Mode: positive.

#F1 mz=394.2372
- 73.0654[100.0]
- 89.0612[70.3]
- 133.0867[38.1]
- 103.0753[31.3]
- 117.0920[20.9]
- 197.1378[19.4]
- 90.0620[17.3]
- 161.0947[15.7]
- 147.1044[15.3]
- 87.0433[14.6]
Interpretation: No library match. No formula scored well. Fragments with one fitting formula: 133.0867 C6H13O3+, 103.0753 C5H11O2+, 73.0654 C4H9O+. Retention 264 s.

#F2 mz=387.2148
- 89.0602[100.0] <C4H9O2+>
- 145.1221[37.3] <C8H17O2+ (piece *CCOCCOCCCC)>
- 101.0965[19.0] <C6H13O+ (piece *CCOCCCC)>
- 187.0366[17.3] <C4H12O6P+>
- 243.0993[17.1] <C8H20O6P+ (piece *OP(=O)(O)OCCOCCOCCCC)>
- 98.9841[16.7] <H4O4P+>
- 124.9999[14.4] <C2H6O4P+>
- 90.0641[5.8]
- 169.0259[5.2] <C4H10O5P+>
Interpretation: [M+H]+ of C16H35O8P, probably bis[2-(2-butoxyethoxy)ethyl] hydrogen phosphate, CCCCOCCOCCOP(=O)(O)OCCOCCOCCCC. Class: Organic phosphoric acids and derivatives. Estimated probability 0.70. Retention 268 s.
Chance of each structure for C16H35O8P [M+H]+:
bis[2-(2-butoxyethoxy)ethyl] hydrogen phosphate, CCCCOCCOCCOP(=O)(O)OCCOCCOCCCC: 70%
not listed: 30%

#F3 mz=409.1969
- 185.1149[100.0] <C8H18NaO3+>
- 265.0813[83.0] <C8H19NaO6P+>
- 409.1964[78.7] <C16H35NaO8P+ precursor>
- 247.0708[18.7] <C8H17NaO5P+>
- 146.9818[18.6] <C2H5NaO4P+>
- 191.0079[12.1] <C4H9NaO5P+>
- 321.1441[9.9] <C12H27NaO6P+ (loss of C4H8O2)>
- 186.1181[8.8]
- 266.0848[7.8]
- 89.0595[3.2]
Interpretation: [M+Na]+ of C16H35O8P; best candidate, uncertain: bis[2-(2-butoxyethoxy)ethyl] hydrogen phosphate, CCCCOCCOCCOP(=O)(O)OCCOCCOCCCC. Class: Organic phosphoric acids and derivatives. Estimated probability 0.69. Retention 268 s.
Chance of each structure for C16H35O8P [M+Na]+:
bis[2-(2-butoxyethoxy)ethyl] hydrogen phosphate, CCCCOCCOCCOP(=O)(O)OCCOCCOCCCC: 69%
not listed: 31%

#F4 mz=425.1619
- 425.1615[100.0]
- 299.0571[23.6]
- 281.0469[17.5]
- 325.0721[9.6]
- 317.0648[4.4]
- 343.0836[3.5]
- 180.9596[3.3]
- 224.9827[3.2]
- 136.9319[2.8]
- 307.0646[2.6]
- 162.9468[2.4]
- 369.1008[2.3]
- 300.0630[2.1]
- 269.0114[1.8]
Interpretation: Reads as metal adduct ion. Estimated probability 0.51. Retention 269 s.

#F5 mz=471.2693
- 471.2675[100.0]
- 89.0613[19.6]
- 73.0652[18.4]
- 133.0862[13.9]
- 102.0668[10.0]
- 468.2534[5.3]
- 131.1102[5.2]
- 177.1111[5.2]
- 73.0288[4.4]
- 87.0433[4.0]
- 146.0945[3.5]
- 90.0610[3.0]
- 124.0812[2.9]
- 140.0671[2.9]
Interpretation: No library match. No formula scored well. Fragments with one fitting formula: 133.0862 C6H13O3+, 102.0668 C3H8N3O+, 73.0652 C4H9O+, 73.0288 C3H5O2+. Retention 272 s.

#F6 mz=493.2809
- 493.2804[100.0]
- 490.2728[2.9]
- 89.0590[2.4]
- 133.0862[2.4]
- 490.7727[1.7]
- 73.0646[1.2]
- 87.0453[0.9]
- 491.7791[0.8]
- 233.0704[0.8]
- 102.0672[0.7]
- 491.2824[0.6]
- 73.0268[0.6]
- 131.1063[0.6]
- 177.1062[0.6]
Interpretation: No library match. No formula scored well. Fragments with one fitting formula: 133.0862 C6H13O3+, 73.0646 C4H9O+. Retention 273 s.

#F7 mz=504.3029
- 133.0861[100.0] <C6H13O3+>
- 177.1131[71.6] <C8H17O4+>
- 89.0603[58.2] <C4H9O2+>
- 131.1072[50.0] <C7H15O2+>
- 73.0645[45.7] <C4H9O+>
- 143.0878[23.1]
- 299.0573[22.8]
- 281.0458[21.6]
- 391.1941[21.3]
- 144.0780[19.6]
- 87.0454[16.4]
- 147.1038[16.1] <C10H13N+•>
- 103.0741[15.3]
- 165.0989[15.0]
Interpretation: Tentative composition C21H46NO12+. This scan alone may not settle the call. Estimated probability 0.78. Retention 274 s.

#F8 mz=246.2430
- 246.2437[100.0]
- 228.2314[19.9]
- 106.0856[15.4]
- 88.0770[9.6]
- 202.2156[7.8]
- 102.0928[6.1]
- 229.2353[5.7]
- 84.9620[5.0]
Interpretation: Ion formula C14H32NO2+; adduct and structure open. This scan alone may not settle the call. Retention 278 s.

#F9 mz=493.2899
- 251.0655[100.0] <C7H17NaO6P+>
- 363.1914[31.6] <C15H33NaO6P+>
- 493.2881[24.6] <C22H47NaO8P+ precursor>
- 171.0998[22.6] <C7H16NaO3+>
- 381.1665[14.4] <C14H31NaO8P+>
- 252.0686[12.1]
- 120.9662[11.8]
- 265.0821[6.5] <C8H19NaO6P+>
- 364.1945[5.9]
- 153.0878[3.4]
- 382.1677[3.2]
Interpretation: Ion C22H47NaO8P+, likely [M+Na]+ of C22H47O8P; structure open. Estimated probability 0.82. Retention 421 s.

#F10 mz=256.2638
- 256.2636[100.0] <C16H34NO+ precursor>
- 102.0914[10.4] <C5H12NO+>
- 88.0761[6.9] <C4H10NO+>
- 130.1231[3.6] <C7H16NO+>
- 116.1064[1.8] <C6H14NO+>
- 172.1666[1.1]
- 186.1843[1.1]
- 114.0918[0.9] <C6H12NO+>
- 95.0868[0.9]
- 103.0946[0.9]
- 214.2172[0.8] <C13H28NO+ (loss of C3H6)>
- 100.0738[0.7]
- 254.1430[0.7]
- 97.1019[0.7] <C7H13+>
Interpretation: Likely Palmitamide, CCCCCCCCCCCCCCCC(N)=O or a close isomer (C16H33NO, [M+H]+). Class: Fatty Acyls. Estimated probability 0.75. Retention 462 s.
Chance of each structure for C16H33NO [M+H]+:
Palmitamide, CCCCCCCCCCCCCCCC(N)=O: 75%
not listed: 25%

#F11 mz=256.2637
- 256.2633[100.0] <C16H34NO+ precursor>
- 88.0750[11.5] <C4H10NO+>
- 102.0916[8.3] <C5H12NO+>
- 116.1098[3.0]
- 144.1375[2.8]
- 130.1242[2.7]
- 214.2151[2.3]
- 158.1510[2.2]
- 172.1684[2.0]
- 95.0886[1.8]
- 89.0788[1.7]
- 74.0589[1.2]
- 97.0633[1.1]
- 149.1350[1.1]
Interpretation: Ion C16H34NO+, likely [M+H]+ of C16H33NO; structure open. This scan alone may not settle the call. Estimated probability 0.84. Retention 463 s.
Chance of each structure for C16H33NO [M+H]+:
N-undecylpentanamide, CCCCCCCCCCCNC(=O)CCCC: 23%
N-(9-methyldecyl)pentanamide, CCCCC(=O)NCCCCCCCCC(C)C: 8%
N-dodecylbutanamide, CCCCCCCCCCCCNC(=O)CCC: 3%
not listed: 66%

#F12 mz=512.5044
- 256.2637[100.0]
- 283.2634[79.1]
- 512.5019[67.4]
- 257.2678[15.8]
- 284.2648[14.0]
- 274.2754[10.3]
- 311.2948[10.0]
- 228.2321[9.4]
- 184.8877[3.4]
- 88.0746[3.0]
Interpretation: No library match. Formula candidates: C32H66NO3+, score 0.90. The first would be C32H65NO3 as [M+H]+. Assuming C32H66NO3+: main product ions: 311.2948 C20H39O2+, 283.2634 C18H35O2+, 274.2754 C16H36NO2+, 256.2637 C16H34NO+, 228.2321 C14H30NO+. Retention 547 s.

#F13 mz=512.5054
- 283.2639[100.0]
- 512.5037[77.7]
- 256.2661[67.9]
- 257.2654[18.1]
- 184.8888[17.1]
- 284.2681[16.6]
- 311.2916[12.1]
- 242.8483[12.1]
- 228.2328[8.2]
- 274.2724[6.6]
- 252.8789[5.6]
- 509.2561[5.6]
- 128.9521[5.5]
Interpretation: Ion formula C32H66NO3+; adduct and structure open. This scan alone may not settle the call. Retention 556 s.

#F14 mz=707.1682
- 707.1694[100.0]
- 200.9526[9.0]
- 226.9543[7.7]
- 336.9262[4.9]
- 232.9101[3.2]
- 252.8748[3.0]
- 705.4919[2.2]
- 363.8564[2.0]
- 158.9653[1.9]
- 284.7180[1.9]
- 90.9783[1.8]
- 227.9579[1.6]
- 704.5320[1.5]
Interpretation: Reads as siloxane background ion. This scan alone may not settle the call. Estimated probability 0.93. Retention 563 s.

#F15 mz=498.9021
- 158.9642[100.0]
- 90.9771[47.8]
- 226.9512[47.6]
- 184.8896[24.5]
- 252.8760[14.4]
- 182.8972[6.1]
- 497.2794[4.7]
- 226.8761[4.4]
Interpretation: Likely salt cluster ion: C7H3O10F6Na6+. Estimated probability 0.96. Retention 568 s.

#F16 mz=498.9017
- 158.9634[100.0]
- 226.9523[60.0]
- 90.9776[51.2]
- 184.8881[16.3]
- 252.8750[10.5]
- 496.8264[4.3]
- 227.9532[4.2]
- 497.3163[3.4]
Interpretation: Likely salt cluster ion: C7H3O10F6Na6+. Estimated probability 0.96. Retention 586 s.

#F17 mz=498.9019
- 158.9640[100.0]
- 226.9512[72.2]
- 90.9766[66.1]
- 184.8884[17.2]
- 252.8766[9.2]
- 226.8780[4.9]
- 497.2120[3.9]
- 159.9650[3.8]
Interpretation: Likely salt cluster ion: C7H3O10F6Na6+. Estimated probability 0.96. Retention 587 s.

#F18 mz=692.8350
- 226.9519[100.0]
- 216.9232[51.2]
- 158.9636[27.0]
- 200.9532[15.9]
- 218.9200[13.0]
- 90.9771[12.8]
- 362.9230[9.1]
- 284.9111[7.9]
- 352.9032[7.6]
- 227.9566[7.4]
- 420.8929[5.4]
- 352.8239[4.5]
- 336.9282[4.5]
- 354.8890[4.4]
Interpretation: Reads as inorganic or metal-containing ion. Estimated probability 0.80. Retention 591 s.

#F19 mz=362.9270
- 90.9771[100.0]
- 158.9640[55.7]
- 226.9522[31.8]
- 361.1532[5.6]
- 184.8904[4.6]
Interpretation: Reads as inorganic or metal-containing ion. Estimated probability 0.80. Retention 597 s.

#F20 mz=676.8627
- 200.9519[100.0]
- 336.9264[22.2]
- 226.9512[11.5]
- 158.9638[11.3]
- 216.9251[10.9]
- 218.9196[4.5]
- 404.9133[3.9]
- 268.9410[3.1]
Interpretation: Reads as inorganic or metal-containing ion. Estimated probability 0.80. Retention 602 s.

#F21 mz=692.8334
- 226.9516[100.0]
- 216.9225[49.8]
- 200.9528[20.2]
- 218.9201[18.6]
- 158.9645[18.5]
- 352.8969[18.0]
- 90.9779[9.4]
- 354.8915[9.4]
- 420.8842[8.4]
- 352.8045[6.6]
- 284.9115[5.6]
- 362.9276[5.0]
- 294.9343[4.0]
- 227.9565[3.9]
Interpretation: Reads as inorganic or metal-containing ion. Estimated probability 0.80. Retention 603 s.

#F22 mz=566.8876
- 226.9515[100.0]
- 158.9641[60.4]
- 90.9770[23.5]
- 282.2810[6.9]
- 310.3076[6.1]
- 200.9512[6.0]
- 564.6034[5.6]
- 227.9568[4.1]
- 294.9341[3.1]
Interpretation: Reads as inorganic or metal-containing ion. Estimated probability 0.80. Retention 605 s.

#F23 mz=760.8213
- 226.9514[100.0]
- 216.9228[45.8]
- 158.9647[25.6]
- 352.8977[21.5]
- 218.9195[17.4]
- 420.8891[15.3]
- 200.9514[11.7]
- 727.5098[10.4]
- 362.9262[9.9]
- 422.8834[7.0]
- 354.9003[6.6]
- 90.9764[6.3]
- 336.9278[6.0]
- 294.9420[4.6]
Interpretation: Likely salt cluster ion: C10H10O20ClNa12+. Estimated probability 0.61. Retention 608 s.

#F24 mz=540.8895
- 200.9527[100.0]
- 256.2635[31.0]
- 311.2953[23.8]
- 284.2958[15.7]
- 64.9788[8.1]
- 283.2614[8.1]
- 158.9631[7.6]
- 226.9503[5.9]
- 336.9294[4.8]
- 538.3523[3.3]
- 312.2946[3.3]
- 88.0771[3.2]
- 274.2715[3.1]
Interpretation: Reads as inorganic or metal-containing ion. Estimated probability 0.80. Retention 609 s.

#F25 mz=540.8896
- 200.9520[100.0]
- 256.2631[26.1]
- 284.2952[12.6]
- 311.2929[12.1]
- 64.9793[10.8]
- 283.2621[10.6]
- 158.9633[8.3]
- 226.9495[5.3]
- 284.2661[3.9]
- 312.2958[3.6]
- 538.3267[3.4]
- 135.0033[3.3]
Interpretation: Reads as inorganic or metal-containing ion. Estimated probability 0.80. Retention 612 s.

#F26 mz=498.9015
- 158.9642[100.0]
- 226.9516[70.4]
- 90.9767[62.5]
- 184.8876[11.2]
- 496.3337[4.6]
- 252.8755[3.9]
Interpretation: Likely salt cluster ion: C7H3O10F6Na6+. Estimated probability 0.96. Retention 617 s.

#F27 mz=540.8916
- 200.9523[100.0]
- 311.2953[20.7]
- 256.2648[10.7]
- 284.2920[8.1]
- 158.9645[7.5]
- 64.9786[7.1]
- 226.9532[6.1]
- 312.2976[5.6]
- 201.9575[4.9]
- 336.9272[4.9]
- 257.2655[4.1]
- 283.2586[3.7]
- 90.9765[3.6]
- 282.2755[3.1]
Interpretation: Reads as inorganic or metal-containing ion. Estimated probability 0.80. Retention 617 s.

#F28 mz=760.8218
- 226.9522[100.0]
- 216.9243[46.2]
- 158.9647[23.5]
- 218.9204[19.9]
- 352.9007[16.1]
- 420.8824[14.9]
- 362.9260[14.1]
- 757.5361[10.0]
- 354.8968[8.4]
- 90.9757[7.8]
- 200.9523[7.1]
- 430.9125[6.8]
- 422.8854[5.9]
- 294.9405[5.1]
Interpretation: Likely salt cluster ion: C10H10O20ClNa12+. Estimated probability 0.61. Retention 619 s.

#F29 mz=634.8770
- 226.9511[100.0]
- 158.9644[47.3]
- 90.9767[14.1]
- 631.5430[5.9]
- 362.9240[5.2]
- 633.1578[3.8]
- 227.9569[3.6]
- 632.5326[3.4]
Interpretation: Reads as inorganic or metal-containing ion. Estimated probability 0.80. Retention 620 s.

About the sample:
Source given for the study: Marine Sediment
Instrument: impact
Run details: method: C18 RP-UHPLC, positive mode, Bruker maXis Impact; material: marine reef sediment; extract: 50% methanol
Project: SEED Sediment Samples Dec 2018
